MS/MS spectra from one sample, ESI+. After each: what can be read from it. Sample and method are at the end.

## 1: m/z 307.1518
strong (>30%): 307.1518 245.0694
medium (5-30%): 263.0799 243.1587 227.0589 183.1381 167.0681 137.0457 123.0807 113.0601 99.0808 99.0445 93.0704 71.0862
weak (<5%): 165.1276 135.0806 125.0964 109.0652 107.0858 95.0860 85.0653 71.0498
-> C15H24NaO5+; most likely C15H24O5 as [M+Na]+. No structure assigned. It comes off at 3.1 min.
Peak assignments: m/z 71.0498 C4H7O+; m/z 71.0862 C5H11+; m/z 85.0653 C5H9O+; m/z 93.0704 C7H9+; m/z 95.0860 C7H11+; m/z 99.0445 C5H7O2+; m/z 99.0808 C6H11O+; m/z 107.0858 C8H11+; m/z 109.0652 C7H9O+; m/z 113.0601 C6H9O2+; m/z 123.0807 C8H11O+; m/z 125.0964 C8H13O+; m/z 135.0806 C9H11O+; m/z 137.0457 C4H9O5+; m/z 165.1276 C11H17O+; m/z 167.0681 C7H12NaO3+; m/z 183.1381 C11H19O2+; m/z 243.1587 C13H23O4+; m/z 307.1518 C15H24NaO5+ precursor
Structure candidates for C15H24O5 [M+Na]+, most likely first: Dihydroartemisinin, CC1CCC2C(C)C(O)OC3OC4(C)CCC1C32OO4 21%; Merulin B, (rel)-, CC1(C)CCC(=O)C2(C)OOC3CC12CCC3(O)CO 6%; other 73%

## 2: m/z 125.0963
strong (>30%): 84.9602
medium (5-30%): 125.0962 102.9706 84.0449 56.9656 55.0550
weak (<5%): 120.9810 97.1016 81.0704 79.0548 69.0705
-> C8H13O+; most likely C8H12O as [M+H]+. No structure assigned. Much of the strong signal is not assigned to this ion. It comes off at 3.1 min.

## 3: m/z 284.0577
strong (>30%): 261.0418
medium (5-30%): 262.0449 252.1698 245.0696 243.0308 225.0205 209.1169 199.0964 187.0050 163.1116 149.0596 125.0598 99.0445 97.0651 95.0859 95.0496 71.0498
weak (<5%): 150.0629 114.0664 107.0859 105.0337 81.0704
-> By mass alone: 125.0598 C7H9O2+, 99.0445 C5H7O2+, 97.0651 C6H9O+, 95.0859 C7H11+, 95.0496 C6H7O+. It comes off at 3.1 min.

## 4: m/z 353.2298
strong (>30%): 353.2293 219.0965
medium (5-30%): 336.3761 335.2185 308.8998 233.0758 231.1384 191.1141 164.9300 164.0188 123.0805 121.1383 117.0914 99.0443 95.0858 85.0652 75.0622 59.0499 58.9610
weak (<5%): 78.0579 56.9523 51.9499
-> Best ion formula, uncertain: C18H34NaO5+. A better scan would help confirm this. It comes off at 3.1 min.

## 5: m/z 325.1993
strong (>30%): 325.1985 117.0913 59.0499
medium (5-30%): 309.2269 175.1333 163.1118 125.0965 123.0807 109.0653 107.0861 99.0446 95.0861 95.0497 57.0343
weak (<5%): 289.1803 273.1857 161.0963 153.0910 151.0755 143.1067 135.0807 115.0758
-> By mass alone: 163.1118 C11H15O+, 125.0965 C8H13O+, 123.0807 C8H11O+, 117.0913 C6H13O2+, 109.0653 C7H9O+, 107.0861 C8H11+, 99.0446 C5H7O2+, 95.0861 C7H11+, 95.0497 C6H7O+. It comes off at 3.1 min.

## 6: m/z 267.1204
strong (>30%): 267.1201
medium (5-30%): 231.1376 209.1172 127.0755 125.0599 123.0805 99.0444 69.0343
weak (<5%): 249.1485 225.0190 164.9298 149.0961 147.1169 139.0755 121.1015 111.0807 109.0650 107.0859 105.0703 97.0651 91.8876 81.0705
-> C12H20NaO5+; most likely C12H20O5 as [M+Na]+. No structure assigned. A better scan would help confirm this. It comes off at 3.1 min.
Peak assignments: m/z 69.0343 C4H5O+; m/z 81.0705 C6H9+; m/z 97.0651 C6H9O+; m/z 99.0444 C5H7O2+; m/z 105.0703 C8H9+; m/z 107.0859 C8H11+; m/z 109.0650 C7H9O+; m/z 111.0807 C7H11O+; m/z 121.1015 C9H13+; m/z 123.0805 C8H11O+; m/z 125.0599 C7H9O2+; m/z 127.0755 C7H11O2+; m/z 139.0755 C8H11O2+; m/z 147.1169 C11H15+; m/z 149.0961 C10H13O+; m/z 209.1172 C12H17O3+; m/z 267.1201 C12H20NaO5+ precursor

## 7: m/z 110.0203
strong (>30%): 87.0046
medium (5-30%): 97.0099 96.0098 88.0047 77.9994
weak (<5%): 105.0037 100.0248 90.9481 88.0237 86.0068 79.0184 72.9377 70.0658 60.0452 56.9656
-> Probably not a sample metabolite as such: magnesium adduct ion, MgC2H4N3O+. A better scan would help confirm this. It comes off at 3.1 min.

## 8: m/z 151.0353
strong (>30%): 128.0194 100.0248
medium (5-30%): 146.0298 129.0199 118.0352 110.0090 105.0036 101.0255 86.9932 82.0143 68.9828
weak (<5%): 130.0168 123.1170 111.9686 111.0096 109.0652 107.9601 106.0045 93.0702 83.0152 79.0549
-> Probably not a sample metabolite as such: magnesium adduct ion, MgC5H7N2O2+. It comes off at 3.1 min.

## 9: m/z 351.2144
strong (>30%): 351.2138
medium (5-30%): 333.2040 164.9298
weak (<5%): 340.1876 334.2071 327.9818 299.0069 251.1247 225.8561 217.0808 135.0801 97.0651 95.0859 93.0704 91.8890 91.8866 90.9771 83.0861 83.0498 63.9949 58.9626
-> Best ion formula, uncertain: C18H32NaO5+. A better scan would help confirm this. It comes off at 3.2 min.

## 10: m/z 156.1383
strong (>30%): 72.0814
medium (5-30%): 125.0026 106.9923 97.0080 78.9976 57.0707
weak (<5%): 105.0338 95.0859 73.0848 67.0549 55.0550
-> C9H18NO+; most likely C9H17NO as [M+H]+. No structure assigned. It comes off at 3.2 min.
Peak assignments: m/z 57.0707 C4H9+; m/z 72.0814 C4H10N+

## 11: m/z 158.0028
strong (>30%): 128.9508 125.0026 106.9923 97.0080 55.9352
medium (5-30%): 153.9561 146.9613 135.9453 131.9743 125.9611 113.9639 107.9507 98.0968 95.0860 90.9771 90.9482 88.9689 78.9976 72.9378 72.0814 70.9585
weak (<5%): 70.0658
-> Unassigned. It comes off at 3.2 min.

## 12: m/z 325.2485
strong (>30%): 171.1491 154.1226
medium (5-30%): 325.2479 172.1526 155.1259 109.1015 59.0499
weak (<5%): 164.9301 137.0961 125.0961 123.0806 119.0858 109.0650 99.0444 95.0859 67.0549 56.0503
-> C18H33N2O3+; most likely C18H32N2O3 as [M+H]+. No structure assigned. It comes off at 3.2 min.
Peak assignments: m/z 59.0499 C3H7O+; m/z 67.0549 C5H7+; m/z 99.0444 C5H7O2+; m/z 109.1015 C8H13+; m/z 154.1226 C9H16NO+; m/z 171.1491 C9H19N2O+; m/z 325.2479 C18H33N2O3+ precursor

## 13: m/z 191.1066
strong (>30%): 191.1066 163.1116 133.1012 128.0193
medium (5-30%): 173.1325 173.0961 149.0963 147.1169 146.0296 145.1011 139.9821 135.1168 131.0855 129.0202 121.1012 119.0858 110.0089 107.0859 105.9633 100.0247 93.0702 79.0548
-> The ion is C12H15O2+. It comes off at 3.2 min.
Peak assignments: m/z 79.0548 C6H7+; m/z 93.0702 C7H9+; m/z 107.0859 C8H11+; m/z 119.0858 C9H11+; m/z 121.1012 C9H13+; m/z 131.0855 C10H11+; m/z 133.1012 C10H13+; m/z 135.1168 C10H15+; m/z 145.1011 C11H13+; m/z 147.1169 C11H15+; m/z 149.0963 C10H13O+; m/z 163.1116 C11H15O+; m/z 173.0961 C12H13O+; m/z 191.1066 C12H15O2+ precursor

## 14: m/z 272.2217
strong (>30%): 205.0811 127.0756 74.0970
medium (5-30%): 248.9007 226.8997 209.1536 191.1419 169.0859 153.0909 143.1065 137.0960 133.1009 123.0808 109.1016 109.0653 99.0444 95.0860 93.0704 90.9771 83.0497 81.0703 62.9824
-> Best ion formula, uncertain: C15H30NO3+. It comes off at 3.2 min.

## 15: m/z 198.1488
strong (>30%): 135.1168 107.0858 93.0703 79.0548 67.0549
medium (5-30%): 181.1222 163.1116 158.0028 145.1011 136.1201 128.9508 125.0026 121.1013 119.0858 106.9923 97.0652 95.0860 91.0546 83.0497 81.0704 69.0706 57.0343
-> Best ion formula, uncertain: C11H20NO2+. It comes off at 3.3 min.
Peak assignments: m/z 57.0343 C3H5O+; m/z 67.0549 C5H7+; m/z 69.0706 C5H9+; m/z 79.0548 C6H7+; m/z 81.0704 C6H9+; m/z 83.0497 C5H7O+; m/z 91.0546 C7H7+; m/z 93.0703 C7H9+; m/z 95.0860 C7H11+; m/z 97.0652 C6H9O+; m/z 107.0858 C8H11+; m/z 119.0858 C9H11+; m/z 121.1013 C9H13+; m/z 135.1168 C10H15+; m/z 145.1011 C11H13+; m/z 163.1116 C11H15O+; m/z 181.1222 C11H17O2+

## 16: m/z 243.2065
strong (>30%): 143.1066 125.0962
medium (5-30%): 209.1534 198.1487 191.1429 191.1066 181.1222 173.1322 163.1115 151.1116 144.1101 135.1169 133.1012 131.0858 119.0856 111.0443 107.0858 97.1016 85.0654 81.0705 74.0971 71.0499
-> Precursor loses C2H7N to 198.1487. By mass alone: 143.1066 C8H15O2+, 135.1169 C10H15+, 125.0962 C8H13O+, 97.1016 C7H13+, 85.0654 C5H9O+. Tentative formulas, best first: C13H27N2O2+, score 0.42. It comes off at 3.3 min.

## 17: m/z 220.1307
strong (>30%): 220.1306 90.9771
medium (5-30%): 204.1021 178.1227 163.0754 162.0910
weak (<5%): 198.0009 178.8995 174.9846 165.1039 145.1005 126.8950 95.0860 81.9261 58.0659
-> Likely inorganic or metal-containing ion. A better scan would help confirm this. It comes off at 3.3 min.

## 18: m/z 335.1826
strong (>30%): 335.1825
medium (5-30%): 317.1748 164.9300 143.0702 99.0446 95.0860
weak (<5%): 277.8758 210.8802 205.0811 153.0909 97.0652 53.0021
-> The ion is C17H28NaO5+. This ion alone may not settle the call. It comes off at 3.3 min.
Peak assignments: m/z 53.0021 C3HO+; m/z 95.0860 C7H11+; m/z 97.0652 C6H9O+; m/z 99.0446 C5H7O2+; m/z 143.0702 C7H11O3+; m/z 153.0909 C9H13O2+; m/z 335.1825 C17H28NaO5+ precursor

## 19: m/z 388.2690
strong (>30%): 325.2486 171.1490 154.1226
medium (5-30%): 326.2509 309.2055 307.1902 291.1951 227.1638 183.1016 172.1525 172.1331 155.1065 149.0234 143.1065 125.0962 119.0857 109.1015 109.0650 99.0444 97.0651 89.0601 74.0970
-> Best ion formula, uncertain: C20H38NO6+. A better scan would help confirm this. It comes off at 3.3 min.
Peak assignments: m/z 74.0970 C4H12N+; m/z 89.0601 C4H9O2+; m/z 97.0651 C6H9O+; m/z 99.0444 C5H7O2+; m/z 109.0650 C7H9O+; m/z 109.1015 C8H13+; m/z 119.0857 C9H11+; m/z 125.0962 C8H13O+; m/z 143.1065 C8H15O2+; m/z 149.0234 C8H5O3+; m/z 154.1226 C9H16NO+; m/z 155.1065 C9H15O2+; m/z 172.1331 C9H18NO2+; m/z 183.1016 C10H15O3+; m/z 227.1638 C13H23O3+; m/z 291.1951 C18H27O3+; m/z 307.1902 C18H27O4+

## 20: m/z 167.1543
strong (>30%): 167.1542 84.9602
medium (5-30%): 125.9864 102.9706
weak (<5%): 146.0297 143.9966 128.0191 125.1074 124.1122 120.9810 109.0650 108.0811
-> Best ion formula, uncertain: C10H19N2+. This spectrum alone may not be enough to confirm it. Much of the strong signal is not assigned to this ion. It comes off at 3.3 min.

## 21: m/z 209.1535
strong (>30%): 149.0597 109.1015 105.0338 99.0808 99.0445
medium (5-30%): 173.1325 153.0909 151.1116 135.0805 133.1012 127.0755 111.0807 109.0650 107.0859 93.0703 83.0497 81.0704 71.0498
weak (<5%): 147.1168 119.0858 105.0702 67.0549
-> C13H21O2+; most likely C13H20O2 as [M+H]+. No structure assigned. It comes off at 3.3 min.
Peak assignments: m/z 71.0498 C4H7O+; m/z 81.0704 C6H9+; m/z 83.0497 C5H7O+; m/z 93.0703 C7H9+; m/z 99.0445 C5H7O2+; m/z 99.0808 C6H11O+; m/z 105.0338 C7H5O+; m/z 105.0702 C8H9+; m/z 107.0859 C8H11+; m/z 109.0650 C7H9O+; m/z 109.1015 C8H13+; m/z 111.0807 C7H11O+; m/z 119.0858 C9H11+; m/z 127.0755 C7H11O2+; m/z 133.1012 C10H13+; m/z 135.0805 C9H11O+; m/z 147.1168 C11H15+; m/z 151.1116 C10H15O+; m/z 153.0909 C9H13O2+; m/z 173.1325 C13H17+

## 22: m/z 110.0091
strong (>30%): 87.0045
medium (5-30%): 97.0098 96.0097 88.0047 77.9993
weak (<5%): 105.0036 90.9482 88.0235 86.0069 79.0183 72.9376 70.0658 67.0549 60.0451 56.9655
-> Probably not a sample metabolite as such: magnesium adduct ion, MgC3H4NO2+. It comes off at 3.4 min.

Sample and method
Organism: Homo sapiens
Mass spectrometer: Q Exactive
Study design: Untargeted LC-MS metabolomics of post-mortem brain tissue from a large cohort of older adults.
Material: brain tissue
Dataset: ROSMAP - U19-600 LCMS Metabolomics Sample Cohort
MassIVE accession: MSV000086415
